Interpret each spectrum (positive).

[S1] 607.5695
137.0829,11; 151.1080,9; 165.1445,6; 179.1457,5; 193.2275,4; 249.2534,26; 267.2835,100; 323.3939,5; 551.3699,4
The ion is C39H75O4+. A better scan would help confirm this. Some main peaks are unassigned, so the spectrum may be mixed. tR 25.2 min.

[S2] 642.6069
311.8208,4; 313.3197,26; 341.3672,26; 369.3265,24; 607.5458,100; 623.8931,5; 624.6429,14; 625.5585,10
The ion is C39H80NO5+. A better scan would help confirm this. Some main peaks are unassigned, so the spectrum may be mixed. tR 25.2 min.

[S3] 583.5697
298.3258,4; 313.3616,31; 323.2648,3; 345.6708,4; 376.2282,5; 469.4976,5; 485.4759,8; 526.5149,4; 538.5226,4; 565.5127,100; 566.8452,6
The ion is C37H75O4+. A better scan would help confirm this. Some main peaks are unassigned, so the spectrum may be mixed. tR 25.3 min.

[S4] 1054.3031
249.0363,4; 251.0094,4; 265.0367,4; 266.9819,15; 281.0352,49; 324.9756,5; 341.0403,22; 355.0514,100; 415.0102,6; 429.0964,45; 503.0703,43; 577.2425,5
Reads as siloxane background ion. A better scan would help confirm this. tR 25.3 min.

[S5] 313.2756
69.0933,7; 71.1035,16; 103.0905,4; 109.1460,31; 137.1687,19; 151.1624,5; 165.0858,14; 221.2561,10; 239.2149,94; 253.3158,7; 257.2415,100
Best ion formula, uncertain: C19H37O3+. A better scan would help confirm this. Some main peaks are unassigned, so the spectrum may be mixed. tR 25.3 min.

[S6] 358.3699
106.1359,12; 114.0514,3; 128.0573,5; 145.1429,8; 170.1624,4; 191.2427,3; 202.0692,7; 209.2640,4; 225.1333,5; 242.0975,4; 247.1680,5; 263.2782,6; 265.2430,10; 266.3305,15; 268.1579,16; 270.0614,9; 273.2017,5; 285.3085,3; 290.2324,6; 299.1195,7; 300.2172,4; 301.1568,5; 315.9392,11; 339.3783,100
Best ion formula, uncertain: C22H48NO2+. tR 25.4 min.

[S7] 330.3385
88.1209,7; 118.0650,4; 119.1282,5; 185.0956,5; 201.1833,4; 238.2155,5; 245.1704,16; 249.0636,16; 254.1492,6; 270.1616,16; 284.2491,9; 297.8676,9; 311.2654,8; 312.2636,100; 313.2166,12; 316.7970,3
Best ion formula, uncertain: C20H44NO2+. Some main peaks are unassigned, so the spectrum may be mixed. tR 25.4 min.

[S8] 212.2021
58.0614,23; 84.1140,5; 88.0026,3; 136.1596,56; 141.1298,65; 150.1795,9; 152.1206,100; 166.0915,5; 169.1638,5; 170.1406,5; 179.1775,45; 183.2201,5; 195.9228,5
Best ion formula, uncertain: C13H26NO+. Some main peaks are unassigned, so the spectrum may be mixed. tR 25.4 min.

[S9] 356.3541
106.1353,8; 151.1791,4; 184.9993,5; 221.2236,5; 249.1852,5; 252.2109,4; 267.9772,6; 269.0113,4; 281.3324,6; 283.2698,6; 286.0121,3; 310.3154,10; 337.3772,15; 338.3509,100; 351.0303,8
The ion is C22H46NO2+. Some main peaks are unassigned, so the spectrum may be mixed. tR 25.5 min.

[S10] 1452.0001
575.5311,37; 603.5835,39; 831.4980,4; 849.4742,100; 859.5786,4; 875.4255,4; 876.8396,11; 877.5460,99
Best ion formula, uncertain: C79H146NaO17P2+. A better scan would help confirm this. Some main peaks are unassigned, so the spectrum may be mixed. tR 25.5 min.

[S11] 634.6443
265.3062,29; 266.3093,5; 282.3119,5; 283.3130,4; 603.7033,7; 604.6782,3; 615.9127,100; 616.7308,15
Best ion formula, uncertain: C42H82NO2+. What was isolated is the M+2 isotope of that ion. tR 25.5 min.

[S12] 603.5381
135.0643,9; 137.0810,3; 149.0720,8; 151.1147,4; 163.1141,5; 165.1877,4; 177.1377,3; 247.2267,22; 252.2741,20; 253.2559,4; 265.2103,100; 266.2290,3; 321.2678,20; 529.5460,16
Best ion formula, uncertain: C39H71O4+. Some main peaks are unassigned, so the spectrum may be mixed. tR 25.5 min.

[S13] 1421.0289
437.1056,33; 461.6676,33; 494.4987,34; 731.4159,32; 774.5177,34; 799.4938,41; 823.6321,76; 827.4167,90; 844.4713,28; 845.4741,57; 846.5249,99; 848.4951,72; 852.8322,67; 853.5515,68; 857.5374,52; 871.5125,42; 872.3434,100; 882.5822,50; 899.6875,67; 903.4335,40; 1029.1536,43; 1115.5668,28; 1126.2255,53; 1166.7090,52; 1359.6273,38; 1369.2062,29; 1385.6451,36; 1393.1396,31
Best ion formula, uncertain: C77H148NO17P2+. A better scan would help confirm this. Some main peaks are unassigned, so the spectrum may be mixed. tR 25.6 min.

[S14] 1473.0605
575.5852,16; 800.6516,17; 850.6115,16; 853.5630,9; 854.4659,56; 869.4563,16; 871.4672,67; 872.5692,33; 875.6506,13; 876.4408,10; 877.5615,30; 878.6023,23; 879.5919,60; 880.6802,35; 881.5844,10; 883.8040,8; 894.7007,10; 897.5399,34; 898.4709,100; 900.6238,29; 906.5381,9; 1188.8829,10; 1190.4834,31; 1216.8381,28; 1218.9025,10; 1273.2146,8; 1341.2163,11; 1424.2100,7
Best ion formula, uncertain: C81H152NO17P2+. Some main peaks are unassigned, so the spectrum may be mixed. tR 25.6 min.

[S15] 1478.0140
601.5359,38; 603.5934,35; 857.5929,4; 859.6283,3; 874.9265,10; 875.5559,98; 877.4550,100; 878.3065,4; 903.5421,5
Best ion formula, uncertain: C81H148NaO17P2+. A better scan would help confirm this. Some main peaks are unassigned, so the spectrum may be mixed. tR 25.6 min.

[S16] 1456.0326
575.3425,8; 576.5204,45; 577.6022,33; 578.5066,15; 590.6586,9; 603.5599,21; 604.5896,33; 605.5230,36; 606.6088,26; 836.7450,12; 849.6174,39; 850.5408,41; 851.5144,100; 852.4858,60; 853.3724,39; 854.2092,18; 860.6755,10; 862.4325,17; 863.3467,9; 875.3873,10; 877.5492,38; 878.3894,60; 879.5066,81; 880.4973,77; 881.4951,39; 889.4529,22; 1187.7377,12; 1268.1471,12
Best ion formula, uncertain: C81H149O17P2+. Another ion of the same compound would help confirm this. Some main peaks are unassigned, so the spectrum may be mixed. tR 25.6 min.

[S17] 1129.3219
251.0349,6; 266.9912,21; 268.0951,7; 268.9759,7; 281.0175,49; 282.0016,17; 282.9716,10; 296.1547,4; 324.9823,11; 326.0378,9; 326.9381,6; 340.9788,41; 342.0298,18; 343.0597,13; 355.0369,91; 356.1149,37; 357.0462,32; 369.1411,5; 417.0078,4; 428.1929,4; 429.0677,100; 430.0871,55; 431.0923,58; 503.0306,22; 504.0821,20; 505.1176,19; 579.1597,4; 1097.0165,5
Reads as siloxane background ion. A better scan would help confirm this. tR 25.6 min.

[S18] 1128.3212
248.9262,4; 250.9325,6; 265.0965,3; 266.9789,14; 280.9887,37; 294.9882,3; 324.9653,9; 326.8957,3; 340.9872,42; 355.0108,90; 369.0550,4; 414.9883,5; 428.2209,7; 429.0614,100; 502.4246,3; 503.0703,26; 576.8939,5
Reads as siloxane background ion. A better scan would help confirm this. tR 25.7 min.

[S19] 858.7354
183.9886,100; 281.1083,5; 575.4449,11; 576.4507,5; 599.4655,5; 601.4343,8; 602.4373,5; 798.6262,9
Best ion formula, uncertain: C50H101NO7P+. A better scan would help confirm this. tR 25.8 min.

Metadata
Organism: Homo sapiens
Acquired on: LTQ Orbitrap Velos
Time: 48 h
Treatment: viral protein NSP7 plasmid
Material: cells
Strain: HEK293T
Title: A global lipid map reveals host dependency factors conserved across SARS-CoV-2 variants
